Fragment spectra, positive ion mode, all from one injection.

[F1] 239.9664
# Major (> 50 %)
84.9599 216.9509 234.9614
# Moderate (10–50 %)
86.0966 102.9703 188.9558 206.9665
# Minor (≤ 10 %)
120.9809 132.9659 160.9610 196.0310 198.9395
Likely inorganic or metal-containing ion. Eluted at 23 s.

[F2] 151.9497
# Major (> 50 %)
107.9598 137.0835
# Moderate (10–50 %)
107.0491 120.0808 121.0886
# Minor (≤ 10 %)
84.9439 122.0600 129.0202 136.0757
Losses from the precursor: CO2 to 107.9598. Eluted at 32 s.

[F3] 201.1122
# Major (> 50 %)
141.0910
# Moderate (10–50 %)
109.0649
Ion C10H17O4+, likely [M+H]+ of C10H16O4; structure open. Eluted at 101 s.
Possible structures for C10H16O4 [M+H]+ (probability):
- dimethyl cyclohexanedicarboxylate, COC(=O)C1CCC(C(=O)OC)CC1 (0.26)
- dimethyl 2-methyl-5-methylidenehexanedioate, C=C(CCC(C)C(=O)OC)C(=O)OC (0.08)
- dimethyl 2,2-dimethyl-4-methylidenepentanedioate, C=C(CC(C)(C)C(=O)OC)C(=O)OC (0.05)
- other (0.61)
Fragment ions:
- 141.0910: C8H13O2+ loss of C2H4O2
- 109.0649: C7H9O+ loss of C3H8O3

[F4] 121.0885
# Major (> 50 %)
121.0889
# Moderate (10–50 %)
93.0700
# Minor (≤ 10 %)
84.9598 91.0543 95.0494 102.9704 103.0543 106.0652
By mass alone: 106.0652 C7H8N+, 93.0700 C7H9+, 91.0543 C7H7+. Eluted at 63 s.

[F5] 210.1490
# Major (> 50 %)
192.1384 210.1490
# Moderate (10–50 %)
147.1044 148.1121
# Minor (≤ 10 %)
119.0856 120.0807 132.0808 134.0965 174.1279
[M+H]+ of C12H19NO2; best candidate, uncertain: 1-[N-(2-hydroxypropyl)anilino]propan-2-ol, CC(O)CN(CC(C)O)c1ccccc1. Eluted at 99 s.
Possible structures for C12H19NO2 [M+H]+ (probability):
- 1-[N-(2-hydroxypropyl)anilino]propan-2-ol, CC(O)CN(CC(C)O)c1ccccc1 (0.67)
- 1-[2-(2-hydroxypropylamino)phenyl]propan-2-ol, CC(O)CNc1ccccc1CC(C)O (0.04)
- other (0.29)
Fragment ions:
- 210.1490: C12H20NO2+ precursor
- 192.1384: C12H18NO+ loss of H2O
- 174.1279: C12H16N+ loss of 2 H2O
- 148.1121: C10H14N+ loss of C2H6O2
- 147.1044: C10H13N+•
- 134.0965: C9H12N+ loss of C3H8O2
- 120.0807: C8H10N+ loss of C4H10O2

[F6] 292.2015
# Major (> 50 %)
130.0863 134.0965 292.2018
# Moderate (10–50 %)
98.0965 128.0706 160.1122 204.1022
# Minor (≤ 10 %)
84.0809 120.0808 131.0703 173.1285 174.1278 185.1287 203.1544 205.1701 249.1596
Ranked ion formulas (unconfirmed): C16H26N3O2+ 0.50. Under C16H26N3O2+: fragments: 249.1596 C14H21N2O2+, 205.1701 C13H21N2+, 204.1022 C12H14NO2+, 203.1544 C13H19N2+, 174.1278 C12H16N+, 160.1122 C11H14N+, 134.0965 C9H12N+, 130.0863 C6H12NO2+, 128.0706 C6H10NO2+, 120.0808 C8H10N+, 98.0965 C6H12N+, 84.0809 C5H10N+. Eluted at 55 s.

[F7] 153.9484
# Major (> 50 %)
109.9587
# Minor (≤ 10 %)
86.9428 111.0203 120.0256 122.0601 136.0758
Likely inorganic or metal-containing ion. Eluted at 33 s.

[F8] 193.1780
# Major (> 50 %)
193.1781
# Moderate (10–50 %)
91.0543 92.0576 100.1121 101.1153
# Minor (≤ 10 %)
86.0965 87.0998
Ion formula C13H22N+; adduct and structure open. The selected precursor is its M+1 isotope peak. Eluted at 84 s.

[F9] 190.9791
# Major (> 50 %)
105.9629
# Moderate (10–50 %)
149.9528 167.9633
Likely inorganic or metal-containing ion. Eluted at 25 s.

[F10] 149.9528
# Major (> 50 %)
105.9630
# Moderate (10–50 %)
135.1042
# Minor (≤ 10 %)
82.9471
Likely inorganic or metal-containing ion. Eluted at 31 s.

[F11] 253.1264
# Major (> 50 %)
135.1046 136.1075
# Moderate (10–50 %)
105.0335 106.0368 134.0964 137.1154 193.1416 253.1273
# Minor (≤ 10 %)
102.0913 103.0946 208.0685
Tentative composition C13H18NO4+. The selected precursor is its M+1 isotope peak. Eluted at 66 s.

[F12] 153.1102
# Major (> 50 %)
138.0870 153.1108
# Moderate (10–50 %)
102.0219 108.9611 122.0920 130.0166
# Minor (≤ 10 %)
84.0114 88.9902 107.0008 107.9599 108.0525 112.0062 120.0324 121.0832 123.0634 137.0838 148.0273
Ion formula C9H14NO+; adduct and structure open. The selected precursor is its M+1 isotope peak. Eluted at 28 s.

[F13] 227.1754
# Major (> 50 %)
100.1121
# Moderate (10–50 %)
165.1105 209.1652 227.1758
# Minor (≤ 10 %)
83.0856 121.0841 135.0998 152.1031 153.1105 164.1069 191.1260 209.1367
Ion formula C12H23N2O2+; adduct and structure open. This scan alone may not settle the call. Eluted at 76 s.
Possible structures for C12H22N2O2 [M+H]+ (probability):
- 1,8-diazacyclotetradecane-2,7-dione, O=C1CCCCC(=O)NCCCCCCN1 (0.37)
- other (0.63)
Fragment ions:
- 227.1758: C12H23N2O2+ precursor
- 209.1652: C12H21N2O+ loss of H2O
- 100.1121: C6H14N+

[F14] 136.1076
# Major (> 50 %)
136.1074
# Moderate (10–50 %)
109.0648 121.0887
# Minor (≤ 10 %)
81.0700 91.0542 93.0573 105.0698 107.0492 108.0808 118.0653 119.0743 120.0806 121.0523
Not annotated. Eluted at 49 s.

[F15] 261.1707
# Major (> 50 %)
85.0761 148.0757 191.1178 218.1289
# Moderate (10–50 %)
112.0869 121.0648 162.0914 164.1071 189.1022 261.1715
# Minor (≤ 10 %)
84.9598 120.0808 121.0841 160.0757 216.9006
Tentative composition C14H21N4O+. Eluted at 28 s.
Fragment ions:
- 261.1715: C14H21N4O+ precursor
- 218.1289: C12H16N3O+ loss of C2H5N
- 191.1178: C11H15N2O+ loss of C3H6N2
- 189.1022: C11H13N2O+ loss of C3H8N2
- 164.1071: C10H14NO+ loss of C4H7N3
- 162.0914: C10H12NO+ loss of C4H9N3
- 148.0757: C9H10NO+
- 121.0648: C8H9O+
- 120.0808: C8H10N+
- 112.0869: C5H10N3+
- 85.0761: C4H9N2+

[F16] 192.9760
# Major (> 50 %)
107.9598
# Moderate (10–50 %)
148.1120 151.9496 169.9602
Reads as calcium adduct ion (CaC3H4N3O3Na+). Eluted at 24 s.

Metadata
Organism or sample type: Homo sapiens
Acquired on: Q Exactive
Study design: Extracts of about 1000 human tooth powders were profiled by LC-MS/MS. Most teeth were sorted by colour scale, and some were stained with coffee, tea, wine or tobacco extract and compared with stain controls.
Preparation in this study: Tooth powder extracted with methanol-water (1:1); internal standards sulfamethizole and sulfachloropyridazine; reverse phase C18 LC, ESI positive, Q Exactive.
Clinical group: no disease reported
Extract: methanol-water (1:1)
Material: tooth powder
Method: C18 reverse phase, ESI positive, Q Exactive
Dataset: phase2 1000 teeth
Repository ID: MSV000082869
